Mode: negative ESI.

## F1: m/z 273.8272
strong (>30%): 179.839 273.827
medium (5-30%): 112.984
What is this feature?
Likely inorganic or metal-containing ion. This scan alone may not settle the call. Confidence 0.78. Elutes at 30.3 min. Energy setting: 21.5.

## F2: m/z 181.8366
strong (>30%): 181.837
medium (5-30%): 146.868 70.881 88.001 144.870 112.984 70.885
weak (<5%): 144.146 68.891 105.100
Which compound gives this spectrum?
Likely inorganic or metal-containing ion. Confidence 0.80. Elutes at 30.3 min. Energy setting: 21.5.

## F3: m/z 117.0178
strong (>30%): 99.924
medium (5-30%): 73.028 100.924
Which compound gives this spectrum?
Likely inorganic or metal-containing ion. Confidence 0.80. The spectrum may be mixed. Elutes at 30.3 min. Energy setting: 21.5.

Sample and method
Species: Solanum lycopersicum
Instrument: Thermo Q Exactive Plus Orbitrap
This injection: strain: Moneymaker; treatment: control (no waterlogging); extract: isopropanol/chloroform/methanol lipid extraction; method: C30 reversed phase, negative mode; material: roots; chromatography: Reversed phase; Thermo Accucore C30 (150 x 2.1mm,2.6um)
Dataset: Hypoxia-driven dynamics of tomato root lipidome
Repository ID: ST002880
